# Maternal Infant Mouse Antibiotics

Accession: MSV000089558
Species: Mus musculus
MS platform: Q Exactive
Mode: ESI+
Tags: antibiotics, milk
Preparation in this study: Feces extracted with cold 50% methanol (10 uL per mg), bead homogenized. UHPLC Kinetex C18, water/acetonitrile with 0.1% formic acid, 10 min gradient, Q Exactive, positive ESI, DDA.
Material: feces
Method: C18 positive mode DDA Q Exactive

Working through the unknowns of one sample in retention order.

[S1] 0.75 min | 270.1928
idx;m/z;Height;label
1;60.0562;3;
2;70.0655;4;C4H8N+
3;98.0602;5;C5H8NO+
4;112.0759;3;
5;127.0392;5;
6;153.0549;2;
7;182.1653;2;
8;183.1494;20;C10H19N2O+ (loss of C2H5N3O)
9;210.1603;3;
10;211.1443;79;C11H19N2O2+ (loss of CH5N3)
11;212.1479;9;
12;226.1078;2;
13;253.1662;15;C12H21N4O2+ (loss of NH3)
14;270.1927;100;C12H24N5O2+ precursor
ID: [M+H]+ of C12H23N5O2; a weak lead is cyclo(L-Leu-Arg), CC(C)CC1NC(=O)C(CCCNC(=N)N)NC1=O or something close to it. Class: Carboxylic acids and derivatives.
Ranked candidates for C12H23N5O2 [M+H]+: cyclo(L-Leu-Arg), CC(C)CC1NC(=O)C(CCCNC(=N)N)NC1=O (36%); CCC(C)C1NC(=O)C(CCCNC(=N)N)NC1=O (in silico) (8%); something else (56%)

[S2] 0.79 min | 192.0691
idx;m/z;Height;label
1;55.0184;16;C3H3O+
2;86.0602;73;C4H8NO+ (piece *CCNC(C)=O)
3;87.0636;3;
4;102.0373;8;C4H8NS+ (loss of C3H6O3)
5;105.0006;25;C3H5O2S+ (loss of C4H9NO)
6;114.0374;3;
7;115.0213;7;C5H7OS+ (loss of C2H7NO2)
8;124.0428;4;
9;132.0480;100;C5H10NOS+ (piece *CSCCNC(C)=O)
10;133.0320;36;C5H9O2S+ (piece *CCSCCC(=O)O)
11;133.0513;5;
12;146.0602;12;
13;147.0636;26;
14;174.0587;9;C7H12NO2S+ (loss of H2O)
ID: Likely 3-(2-acetamidoethylsulfanyl)propanoic acid, CC(=O)NCCSCCC(=O)O (C7H13NO3S, [M+H]+).
Ranked candidates for C7H13NO3S [M+H]+: 3-(2-acetamidoethylsulfanyl)propanoic acid, CC(=O)NCCSCCC(=O)O (73%); something else (27%)

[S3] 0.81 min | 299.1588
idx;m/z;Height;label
1;70.0655;45;C4H8N+
2;84.0810;43;C5H10N+
3;85.0286;24;C4H5O2+
4;86.0967;33;C5H12N+
5;116.0707;92;C5H10NO2+
6;129.1024;75;C6H13N2O+
7;130.0500;26;C5H8NO3+
8;142.0477;100;C4H9NNaO3+
9;186.0737;31;C6H13NNaO4+
10;187.1081;19;C8H15N2O3+
11;194.1176;28;C11H16NO2+
12;195.1133;26;C10H15N2O2+
13;255.1320;89;C10H20N2NaO4+ (loss of C2H4O)
14;299.1592;99;C12H24N2NaO5+ precursor
ID: C12H24N2NaO5+; most likely C12H24N2O5 as [M+Na]+. No structure assigned. Another ion of the same compound would help confirm this.

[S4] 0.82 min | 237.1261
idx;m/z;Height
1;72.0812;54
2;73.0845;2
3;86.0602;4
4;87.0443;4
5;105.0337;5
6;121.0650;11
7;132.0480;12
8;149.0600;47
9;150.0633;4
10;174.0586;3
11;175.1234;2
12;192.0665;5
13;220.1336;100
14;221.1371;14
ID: Low-mass fragments fit 121.0650 C8H9O+, 72.0812 C4H10N+.

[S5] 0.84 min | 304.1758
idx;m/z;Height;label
1;72.0811;15;C4H10N+
2;86.0966;44;C5H12N+
3;98.0602;13;C5H8NO+
4;126.0915;35;C7H12NO+
5;132.1022;23;C6H14NO2+
6;159.1130;59;C7H15N2O2+
7;217.1340;23;C13H17N2O+ (loss of C2H5N3O)
8;240.1346;13;
9;245.1288;93;C14H17N2O2+ (loss of CH5N3)
10;246.1324;14;
11;285.1812;38;
12;286.1849;14;
13;287.1504;14;C15H19N4O2+ (loss of NH3)
14;304.1772;100;C15H22N5O2+ precursor
ID: Best ion formula, uncertain: C15H22N5O2+.
Ranked candidates for C15H21N5O2 [M+H]+: N=C(N)NCCCC1NC(=O)C(Cc2ccccc2)NC1=O (41%); something else (59%)

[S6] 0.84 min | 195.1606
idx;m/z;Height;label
1;70.0656;100;C4H8N+
2;71.0689;4;
3;73.0288;3;
4;80.0496;4;C5H6N+
5;89.0600;4;
6;98.0603;4;
7;112.0871;74;C5H10N3+ (loss of C5H9N)
8;113.0905;3;
9;121.0286;53;
10;135.0441;8;
11;137.0598;4;
12;153.1026;4;
13;178.0863;3;
14;195.1606;18;C10H19N4+ precursor
ID: Best ion formula, uncertain: C10H19N4+.

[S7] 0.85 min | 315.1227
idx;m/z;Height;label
1;56.0501;2;
2;70.0655;5;
3;72.0812;2;
4;84.0810;4;
5;86.0966;3;
6;105.0336;15;C7H5O+
7;116.0708;10;
8;126.0916;4;
9;149.0600;100;C9H9O2+
10;150.0632;9;
11;153.0663;4;
12;169.0497;2;
13;171.0766;12;
14;209.1289;3;
ID: [M+H]+ of C18H18O5; best candidate, uncertain: Diethylene glycol dibenzoate, O=C(OCCOCCOC(=O)c1ccccc1)c1ccccc1. This scan alone may not settle the call.
Ranked candidates for C18H18O5 [M+H]+: Diethylene glycol dibenzoate, O=C(OCCOCCOC(=O)c1ccccc1)c1ccccc1 (56%); something else (44%)

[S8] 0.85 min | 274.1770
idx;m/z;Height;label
1;72.0812;33;C4H10N+
2;86.0966;85;C5H12N+
3;107.0493;26;C7H7O+
4;109.0762;100;C6H9N2+
5;114.0916;23;C6H12NO+
6;115.0868;42;C5H11N2O+
7;126.0222;22;
8;126.1028;36;C6H12N3+
9;129.1024;51;C6H13N2O+
10;130.1229;48;C7H16NO+
11;132.1022;21;C6H14NO2+
12;143.0817;19;C6H11N2O2+
13;144.0657;60;C6H10NO3+
14;161.0922;65;C6H13N2O3+
ID: Best ion formula, uncertain: C12H24N3O4+. Class: Carboxylic acids and derivatives.

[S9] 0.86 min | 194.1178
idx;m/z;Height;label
1;58.0657;8;C3H8N+
2;70.0655;72;C4H8N+
3;80.0498;14;C5H6N+
4;89.0599;5;
5;112.0871;56;
6;121.0286;13;C7H5O2+ (loss of C4H11N)
7;135.0443;27;C8H7O2+ (loss of C3H9N)
8;136.0479;3;
9;146.0602;4;C9H8NO+ (loss of C2H8O)
10;153.0547;3;
11;172.9778;3;
12;176.0708;13;
13;178.0867;4;C10H12NO2+ (loss of CH4)
14;194.1178;100;C11H16NO2+ precursor
ID: C11H16NO2+; most likely C11H15NO2 as [M+H]+. No structure assigned. This scan alone may not settle the call.

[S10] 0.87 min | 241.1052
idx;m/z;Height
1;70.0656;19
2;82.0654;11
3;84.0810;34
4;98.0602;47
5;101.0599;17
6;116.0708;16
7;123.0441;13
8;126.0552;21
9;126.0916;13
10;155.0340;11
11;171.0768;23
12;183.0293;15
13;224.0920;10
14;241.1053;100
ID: Formula candidates: C8H13N6O3+ (67% of fragment height). Low-mass fragments fit 171.0768 C7H11N2O3+, 155.0340 C7H7O4+, 123.0441 C7H7O2+, 116.0708 C5H10NO2+, 101.0599 C5H9O2+, 98.0602 C5H8NO+, 84.0810 C5H10N+, 82.0654 C5H8N+, 70.0656 C4H8N+. Possible markers: 84.0810 (lysine or pipecolate immonium), 70.0656 (proline immonium).

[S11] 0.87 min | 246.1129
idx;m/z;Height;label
1;70.0656;3;
2;84.0810;6;C5H10N+
3;86.0967;6;
4;93.0701;4;C7H9+
5;107.0492;3;
6;108.0446;12;C6H6NO+
7;121.0650;100;C8H9O+
8;122.0683;9;
9;126.0552;56;C6H8NO2+
10;127.0584;4;
11;140.1072;7;
12;230.1039;3;
13;231.0690;3;
14;246.1129;17;C14H16NO3+ precursor
ID: Best ion formula, uncertain: C14H16NO3+.

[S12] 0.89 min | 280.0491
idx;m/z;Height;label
1;70.0655;5;
2;107.0494;5;C7H7O+
3;109.0650;11;C7H9O+
4;120.0810;10;
5;126.0222;12;
6;137.0600;35;C8H9O2+
7;165.0549;100;
8;166.0582;10;
9;175.0868;5;
10;177.1022;6;
11;183.0654;62;C9H11O4+ (loss of H3NO3S)
12;184.0688;8;
13;200.0707;8;
14;246.0763;5;
ID: Best ion formula, uncertain: C9H14NO7S+.
Ranked candidates for C9H10O7S [M+NH4]+: 3-(3-hydroxy-5-sulfooxyphenyl)propanoic acid, O=C(O)CCc1cc(O)cc(OS(=O)(=O)O)c1 (14%); 3-(3,5-dihydroxyphenyl)-1-propanoic acid sulphate, O=C(CCc1cc(O)cc(O)c1)OS(=O)(=O)O (6%); something else (80%)

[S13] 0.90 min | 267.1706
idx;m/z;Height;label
1;72.0811;72;C4H10N+ (piece *CCCCN)
2;73.0845;3;
3;86.0603;5;C4H8NO+
4;89.1075;3;
5;95.0856;7;C7H11+
6;112.0871;5;
7;136.0758;4;
8;137.0599;55;C8H9O2+ (piece *Cc1ccc(O)c(OC)c1)
9;138.0633;4;
10;163.0753;3;
11;179.0704;21;C10H11O3+ (piece *C(=O)CCc1ccc(O)c(OC)c1)
12;250.1441;100;C14H20NO3+ (loss of NH3)
13;251.1477;14;
14;267.1707;70;C14H23N2O3+ precursor
ID: Likely COc1cc(CCC(=O)NCCCCN)ccc1O (C14H22N2O3, [M+H]+).
Ranked candidates for C14H22N2O3 [M+H]+: COc1cc(CCC(=O)NCCCCN)ccc1O (75%); something else (25%)

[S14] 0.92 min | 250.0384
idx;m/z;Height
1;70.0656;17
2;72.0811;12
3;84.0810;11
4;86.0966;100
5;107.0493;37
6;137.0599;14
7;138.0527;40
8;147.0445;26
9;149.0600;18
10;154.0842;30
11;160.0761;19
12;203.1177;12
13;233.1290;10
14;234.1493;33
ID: Formula candidates: C8H12NO6S+ (53% of fragment height). Low-mass fragments fit 107.0493 C7H7O+, 84.0810 C5H10N+, 72.0811 C4H10N+, 70.0656 C4H8N+. Possible markers: 70.0656 (proline immonium).

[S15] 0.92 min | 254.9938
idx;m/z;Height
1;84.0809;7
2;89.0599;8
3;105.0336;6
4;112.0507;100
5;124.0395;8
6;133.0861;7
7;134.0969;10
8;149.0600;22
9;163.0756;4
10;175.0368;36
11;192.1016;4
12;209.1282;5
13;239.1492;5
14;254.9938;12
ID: Best ion formula, uncertain: C8H8NaO6S+.

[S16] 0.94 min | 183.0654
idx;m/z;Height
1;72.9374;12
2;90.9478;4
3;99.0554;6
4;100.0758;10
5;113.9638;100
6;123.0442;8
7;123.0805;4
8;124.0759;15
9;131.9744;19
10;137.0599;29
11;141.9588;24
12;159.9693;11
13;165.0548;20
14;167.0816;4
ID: C9H11O4+; most likely C9H10O4 as [M+H]+. No structure assigned. Much of the strong signal is not assigned to this ion.

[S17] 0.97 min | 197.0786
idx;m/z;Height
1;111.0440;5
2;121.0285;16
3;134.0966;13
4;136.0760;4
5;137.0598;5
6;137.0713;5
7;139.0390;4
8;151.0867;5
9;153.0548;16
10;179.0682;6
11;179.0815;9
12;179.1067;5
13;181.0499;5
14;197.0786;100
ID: Losses from the precursor: H2O to 179.0682. Low-mass fragments fit 153.0548 C8H9O3+, 151.0867 C8H11N2O+, 139.0390 C7H7O3+, 137.0713 C7H9N2O+.

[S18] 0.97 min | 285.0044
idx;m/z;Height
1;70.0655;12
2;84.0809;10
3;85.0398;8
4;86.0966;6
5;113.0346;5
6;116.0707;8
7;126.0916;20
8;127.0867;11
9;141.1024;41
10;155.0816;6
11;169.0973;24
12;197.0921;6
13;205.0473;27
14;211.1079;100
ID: Losses from the precursor: SO3 to 205.0473. Low-mass fragments fit 85.0398 C3H5N2O+, 84.0809 C5H10N+, 70.0655 C4H8N+.

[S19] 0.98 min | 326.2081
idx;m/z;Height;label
1;70.0655;100;C4H8N+
2;84.0810;38;C5H10N+
3;86.0965;20;C5H12N+
4;116.0708;17;C5H10NO2+
5;126.0551;8;C6H8NO2+
6;129.1025;15;C6H13N2O+
7;130.0864;11;C6H12NO2+
8;137.0598;10;C8H9O2+
9;178.9791;16;
10;183.1493;31;C10H19N2O+
11;211.1444;32;C11H19N2O2+
12;213.1235;73;C10H17N2O3+
13;308.1972;12;C16H26N3O3+ (loss of H2O)
14;326.2073;15;C16H28N3O4+ precursor
ID: [M+H]+ of C16H27N3O4; a weak lead is Ile-Pro-Pro, CCC(C)C(N)C(=O)N1CCCC1C(=O)N1CCCC1C(=O)O or something close to it. Class: Polypeptides.
Ranked candidates for C16H27N3O4 [M+H]+: Ile-Pro-Pro, CCC(C)C(N)C(=O)N1CCCC1C(=O)N1CCCC1C(=O)O (53%); Leu-Pro-Pro, CC(C)CC(N)C(=O)N1CCCC1C(=O)N1CCCC1C(=O)O (13%); something else (34%)

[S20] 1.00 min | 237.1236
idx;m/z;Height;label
1;72.0811;12;C4H10N+
2;84.0446;12;C4H6NO+
3;105.0337;12;C7H5O+
4;114.0551;24;C5H8NO2+
5;120.0809;75;C8H10N+
6;142.0501;48;C6H8NO3+ (loss of C6H9N)
7;149.0599;18;C9H9O2+ (loss of C3H8N2O)
8;163.0753;8;C10H11O2+ (loss of C2H6N2O)
9;164.0708;11;C9H10NO2+ (loss of C3H7NO)
10;166.0864;100;C9H12NO2+ (loss of C3H5NO)
11;167.0897;9;
12;192.0656;32;C10H10NO3+ (loss of C2H7N)
13;220.1335;21;
14;237.1235;7;C12H17N2O3+ precursor
ID: [M+H]+ of C12H16N2O3; a weak lead is Ala-phe, CC(N)C(=O)NC(Cc1ccccc1)C(=O)O or something close to it.
Ranked candidates for C12H16N2O3 [M+H]+: Ala-phe, CC(N)C(=O)NC(Cc1ccccc1)C(=O)O (10%); something else (90%)

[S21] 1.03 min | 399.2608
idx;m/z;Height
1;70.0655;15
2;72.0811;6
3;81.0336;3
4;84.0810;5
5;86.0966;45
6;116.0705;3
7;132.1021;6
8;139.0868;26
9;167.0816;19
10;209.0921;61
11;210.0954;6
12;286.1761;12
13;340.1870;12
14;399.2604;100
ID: Formula candidates: C19H35N4O5+ (93% of fragment height). If right, neutral C19H34N4O5, [M+H]+. Assuming C19H35N4O5+: fragment formulas: 340.1870 C16H26N3O5+, 286.1761 C13H24N3O4+, 209.0921 C10H13N2O3+, 167.0816 C8H11N2O2+, 139.0868 C7H11N2O+, 132.1021 C6H14NO2+, 116.0705 C5H10NO2+, 86.0966 C5H12N+, 84.0810 C5H10N+, 81.0336 C5H5O+, 72.0811 C4H10N+, 70.0655 C4H8N+. Losses from the precursor: C3H9N to 340.1870.

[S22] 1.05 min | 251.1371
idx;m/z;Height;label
1;80.0497;7;C5H6N+
2;87.0442;5;C4H7O2+
3;103.0390;9;C4H7O3+
4;105.0035;4;
5;120.0808;5;C8H10N+
6;133.0861;4;
7;137.0600;4;C8H9O2+
8;138.0528;35;C5H9NNaO2+
9;146.0599;4;C9H8NO+
10;154.0500;5;C7H8NO3+ (loss of C4H12NNa)
11;154.0840;30;C6H13NNaO2+ (loss of C5H7NO)
12;205.0344;5;
13;205.1339;15;
14;251.1376;100;C11H20N2NaO3+ precursor
ID: C11H20N2NaO3+; most likely C11H20N2O3 as [M+Na]+. No structure assigned. Class: Carboxylic acids and derivatives. This scan alone may not settle the call.
Ranked candidates for C11H20N2O3 [M+Na]+: H-Ile-Pro-OH, CCC(C)C(N)C(=O)N1CCCC1C(=O)O (10%); Leucylproline, CC(C)CC(N)C(=O)N1CCCC1C(=O)O (9%); something else (81%)

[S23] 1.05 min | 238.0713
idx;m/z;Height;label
1;59.0497;20;C3H7O+
2;72.0812;9;
3;84.0446;30;C4H6NO+
4;105.0336;58;C7H5O+
5;114.0551;54;C5H8NO2+
6;120.0809;14;C8H10N+
7;142.0501;100;C6H8NO3+ (piece *CN1C(=O)CCC1C(=O)O)
8;149.0600;46;C9H9O2+ (loss of C2H3NO3)
9;163.0757;35;C10H11O2+ (loss of CHNO3)
10;164.0709;20;C9H10NO2+ (loss of C2H2O3)
11;166.0865;13;C9H12NO2+ (loss of C2O3)
12;192.0656;18;C10H10NO3+ (loss of CH2O2)
13;220.1333;11;
14;238.0714;8;C11H12NO5+ precursor
ID: Likely O=C(CN1C(=O)CCC1C(=O)O)c1ccco1 (C11H11NO5, [M+H]+).
Ranked candidates for C11H11NO5 [M+H]+: O=C(CN1C(=O)CCC1C(=O)O)c1ccco1 (73%); something else (27%)

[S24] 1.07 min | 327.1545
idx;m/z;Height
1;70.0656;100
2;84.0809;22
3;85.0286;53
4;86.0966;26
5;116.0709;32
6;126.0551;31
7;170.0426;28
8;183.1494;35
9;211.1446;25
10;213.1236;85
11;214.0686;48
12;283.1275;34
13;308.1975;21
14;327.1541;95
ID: Low-mass fragments fit 126.0551 C6H8NO2+, 116.0709 C5H10NO2+, 86.0966 C5H12N+, 85.0286 C4H5O2+, 84.0809 C5H10N+, 70.0656 C4H8N+. Possible markers: 86.0966 (leucine or isoleucine immonium), 84.0809 (lysine or pipecolate immonium), 70.0656 (proline immonium).

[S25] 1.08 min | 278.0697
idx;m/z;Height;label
1;79.0545;29;C6H7+
2;83.0494;7;C5H7O+
3;95.0492;14;C6H7O+
4;107.0493;74;C7H7O+
5;108.0526;5;
6;126.0221;26;C2H8NO3S+
7;135.0442;100;C8H7O2+
8;136.0477;9;
9;149.0236;4;C8H5O3+
10;153.0548;25;C8H9O3+
11;165.0549;3;
12;194.0119;3;
13;206.1178;8;
14;208.9898;11;
ID: C10H16NO6S+; most likely C10H15NO6S as [M+H]+. No structure assigned.

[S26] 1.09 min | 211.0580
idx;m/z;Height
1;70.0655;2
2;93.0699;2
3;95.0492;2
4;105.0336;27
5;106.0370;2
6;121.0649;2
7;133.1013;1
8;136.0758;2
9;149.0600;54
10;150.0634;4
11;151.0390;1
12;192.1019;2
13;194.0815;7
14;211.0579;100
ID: Composition C8H12NaO5+; not identified further. Another ion of the same compound would help confirm this.

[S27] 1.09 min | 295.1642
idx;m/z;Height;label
1;70.0656;13;C4H8N+
2;86.0966;100;C5H12N+
3;107.0492;6;C7H7O+
4;110.0601;6;C6H8NO+
5;120.0810;9;C8H10N+
6;130.0501;11;C5H8NO3+
7;135.0442;10;C8H7O2+
8;148.0041;28;
9;162.0552;26;C9H8NO2+
10;165.0548;5;C9H9O3+
11;166.0865;5;C9H12NO2+
12;180.0882;17;
13;182.0814;6;C9H12NO3+
14;190.0500;7;
ID: Likely H-Leu-Tyr-OH, CC(C)CC(N)C(=O)NC(Cc1ccc(O)cc1)C(=O)O or a close isomer (C15H22N2O4, [M+H]+).

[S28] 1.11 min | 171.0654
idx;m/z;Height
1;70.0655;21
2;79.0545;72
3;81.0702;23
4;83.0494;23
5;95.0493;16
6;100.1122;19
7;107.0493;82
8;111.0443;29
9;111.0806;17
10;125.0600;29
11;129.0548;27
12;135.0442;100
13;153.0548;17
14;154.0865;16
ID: Losses from the precursor: 2 H2O to 135.0442, CH2O2 to 125.0600, C2H4O2 to 111.0443, CH2O2 + H2O to 107.0493. Low-mass fragments fit 153.0548 C8H9O3+, 129.0548 C6H9O3+, 125.0600 C7H9O2+, 111.0806 C7H11O+, 111.0443 C6H7O2+, 107.0493 C7H7O+, 95.0493 C6H7O+, 83.0494 C5H7O+, 81.0702 C6H9+, 79.0545 C6H7+.

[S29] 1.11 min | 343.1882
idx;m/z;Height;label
1;70.0656;13;C4H8N+
2;105.0336;67;C7H5O+
3;106.0370;6;
4;116.0708;6;C5H10NO2+
5;130.0654;13;C9H8N+
6;136.0760;33;C8H10NO+
7;153.0661;9;C7H9N2O2+
8;155.0817;16;C7H11N2O2+
9;163.0756;100;C10H11O2+
10;164.0788;12;
11;284.1396;25;C16H18N3O2+ (loss of CH5N3)
12;285.1429;6;
13;326.1620;6;C17H20N5O2+ (loss of NH3)
14;343.1884;44;C17H23N6O2+ precursor
ID: Best ion formula, uncertain: C17H23N6O2+.
Ranked candidates for C17H22N6O2 [M+H]+: NC(N)=NCCCC1NC(=O)C(Cc2c[nH]c3ccccc23)NC1=O (23%); something else (77%)
